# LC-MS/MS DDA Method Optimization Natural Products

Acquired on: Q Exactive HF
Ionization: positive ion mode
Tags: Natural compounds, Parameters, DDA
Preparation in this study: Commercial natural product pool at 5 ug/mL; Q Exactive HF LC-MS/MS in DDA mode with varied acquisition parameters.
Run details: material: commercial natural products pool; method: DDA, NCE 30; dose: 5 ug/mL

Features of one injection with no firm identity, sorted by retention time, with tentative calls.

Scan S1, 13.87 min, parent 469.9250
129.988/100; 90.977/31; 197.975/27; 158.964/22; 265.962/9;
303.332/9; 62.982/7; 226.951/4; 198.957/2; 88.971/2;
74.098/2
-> Reads as inorganic or metal-containing ion.

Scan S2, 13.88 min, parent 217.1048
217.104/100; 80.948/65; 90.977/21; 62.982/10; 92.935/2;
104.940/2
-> Reads as inorganic or metal-containing ion. A better scan would help confirm this.

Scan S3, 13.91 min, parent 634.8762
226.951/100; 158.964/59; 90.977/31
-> Reads as inorganic or metal-containing ion.

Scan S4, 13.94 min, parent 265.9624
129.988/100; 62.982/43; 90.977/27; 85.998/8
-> Reads as inorganic or metal-containing ion.

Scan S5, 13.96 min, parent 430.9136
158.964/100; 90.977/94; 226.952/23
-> Likely salt cluster ion: C6H6O12Na7+.

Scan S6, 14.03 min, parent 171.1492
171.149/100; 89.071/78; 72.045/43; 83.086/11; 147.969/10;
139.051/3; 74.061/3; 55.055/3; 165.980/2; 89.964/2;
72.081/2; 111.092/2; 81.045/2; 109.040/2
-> Assigned ions: 89.071 C3H9N2O+, 83.086 C6H11+, 72.045 C3H6NO+. C9H19N2O+; most likely C9H18N2O as [M+H]+. No structure assigned.
Chance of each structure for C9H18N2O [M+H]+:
- 3-Cyclohexyl-1,1-dimethylurea, CN(C)C(=O)NC1CCCCC1, p=0.15
- none of these, p=0.85

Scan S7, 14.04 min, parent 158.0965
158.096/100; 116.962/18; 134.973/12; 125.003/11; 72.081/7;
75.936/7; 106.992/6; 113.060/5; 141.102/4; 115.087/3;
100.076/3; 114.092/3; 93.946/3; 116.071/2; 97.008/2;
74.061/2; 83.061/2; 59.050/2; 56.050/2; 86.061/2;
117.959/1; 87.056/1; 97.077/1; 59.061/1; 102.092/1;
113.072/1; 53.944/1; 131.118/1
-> Ion formula probably C11H12N+. A better scan would help confirm this.

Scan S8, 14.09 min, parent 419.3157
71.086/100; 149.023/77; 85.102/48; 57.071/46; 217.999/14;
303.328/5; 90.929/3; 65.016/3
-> Fragments: 149.023 C8H5O3+, 71.086 C5H11+. C26H43O4+; most likely C26H42O4 as [M+H]+. No structure assigned. Likely class: Benzene and substituted derivatives.
Chance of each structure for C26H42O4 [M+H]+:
- Diisononyl phthalate, CC(C)CCCCCCOC(=O)c1ccccc1C(=O)OCCCCCCC(C)C, p=0.30
- Bis(3,5,5-trimethylhexyl) phthalate, CC(CCOC(=O)c1ccccc1C(=O)OCCC(C)CC(C)(C)C)CC(C)(C)C, p=0.05
- bis(2,4-dimethylheptyl) benzene-1,2-dicarboxylate, CCCC(C)CC(C)COC(=O)c1ccccc1C(=O)OCC(C)CC(C)CCC, p=0.03
- none of these, p=0.62

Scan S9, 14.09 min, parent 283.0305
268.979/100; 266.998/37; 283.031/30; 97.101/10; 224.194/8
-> Reads as inorganic or metal-containing ion. A better scan would help confirm this.

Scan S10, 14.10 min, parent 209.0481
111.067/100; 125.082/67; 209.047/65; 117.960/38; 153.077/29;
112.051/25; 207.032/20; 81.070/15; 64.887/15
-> Reads as siloxane background ion. A better scan would help confirm this.

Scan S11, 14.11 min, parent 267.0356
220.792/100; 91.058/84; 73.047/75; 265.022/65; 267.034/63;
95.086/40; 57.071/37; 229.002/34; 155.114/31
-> Reads as metal adduct ion. A better scan would help confirm this.

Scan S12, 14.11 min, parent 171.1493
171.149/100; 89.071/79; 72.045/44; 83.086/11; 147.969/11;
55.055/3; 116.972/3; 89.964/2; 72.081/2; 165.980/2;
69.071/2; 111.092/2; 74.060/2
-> Fragment formulas: 89.071 C3H9N2O+, 83.086 C6H11+, 72.045 C3H6NO+. C9H19N2O+; most likely C9H18N2O as [M+H]+. No structure assigned.
Chance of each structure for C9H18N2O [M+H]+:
- 3-Cyclohexyl-1,1-dimethylurea, CN(C)C(=O)NC1CCCCC1, p=0.15
- none of these, p=0.85

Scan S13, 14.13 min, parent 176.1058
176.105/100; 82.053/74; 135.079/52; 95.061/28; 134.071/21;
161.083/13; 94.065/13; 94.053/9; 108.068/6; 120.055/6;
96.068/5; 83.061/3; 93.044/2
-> Low-mass fragments fit 161.083 C8H9N4+, 134.071 C7H8N3+, 94.065 C6H8N+. Formula: undetermined. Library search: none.

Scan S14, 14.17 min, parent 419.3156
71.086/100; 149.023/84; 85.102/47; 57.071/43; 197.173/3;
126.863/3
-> Assigned ions: 149.023 C8H5O3+, 85.102 C6H13+, 71.086 C5H11+, 57.071 C4H9+. C26H43O4+; most likely C26H42O4 as [M+H]+. No structure assigned.
Chance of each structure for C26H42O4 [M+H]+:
- Diisononyl phthalate, CC(C)CCCCCCOC(=O)c1ccccc1C(=O)OCCCCCCC(C)C, p=0.30
- Bis(3,5,5-trimethylhexyl) phthalate, CC(CCOC(=O)c1ccccc1C(=O)OCCC(C)CC(C)(C)C)CC(C)(C)C, p=0.05
- bis(2,4-dimethylheptyl) benzene-1,2-dicarboxylate, CCCC(C)CC(C)COC(=O)c1ccccc1C(=O)OCC(C)CC(C)CCC, p=0.03
- none of these, p=0.62

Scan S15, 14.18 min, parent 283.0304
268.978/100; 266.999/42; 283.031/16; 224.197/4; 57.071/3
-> Reads as inorganic or metal-containing ion. A better scan would help confirm this.

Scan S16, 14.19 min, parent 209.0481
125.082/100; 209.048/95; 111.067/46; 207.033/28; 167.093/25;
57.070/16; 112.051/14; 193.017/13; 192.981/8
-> Reads as siloxane background ion. A better scan would help confirm this.

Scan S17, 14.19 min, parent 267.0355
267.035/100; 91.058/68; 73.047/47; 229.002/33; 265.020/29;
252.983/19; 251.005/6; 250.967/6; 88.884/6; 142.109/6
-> Reads as metal adduct ion. A better scan would help confirm this.

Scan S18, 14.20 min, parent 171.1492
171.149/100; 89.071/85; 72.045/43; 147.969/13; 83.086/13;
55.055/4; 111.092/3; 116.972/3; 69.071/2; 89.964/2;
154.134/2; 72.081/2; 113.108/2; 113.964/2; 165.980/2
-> C9H19N2O+; most likely C9H18N2O as [M+H]+. No structure assigned.
Chance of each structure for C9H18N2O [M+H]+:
- 3-Cyclohexyl-1,1-dimethylurea, CN(C)C(=O)NC1CCCCC1, p=0.15
- none of these, p=0.85

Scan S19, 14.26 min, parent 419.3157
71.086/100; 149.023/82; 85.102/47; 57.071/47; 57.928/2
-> Fragments: 149.023 C8H5O3+, 85.102 C6H13+, 71.086 C5H11+, 57.071 C4H9+. C26H43O4+; most likely C26H42O4 as [M+H]+. No structure assigned.
Chance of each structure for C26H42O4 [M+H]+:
- Diisononyl phthalate, CC(C)CCCCCCOC(=O)c1ccccc1C(=O)OCCCCCCC(C)C, p=0.30
- Bis(3,5,5-trimethylhexyl) phthalate, CC(CCOC(=O)c1ccccc1C(=O)OCCC(C)CC(C)(C)C)CC(C)(C)C, p=0.05
- bis(2,4-dimethylheptyl) benzene-1,2-dicarboxylate, CCCC(C)CC(C)COC(=O)c1ccccc1C(=O)OCC(C)CC(C)CCC, p=0.03
- none of these, p=0.62
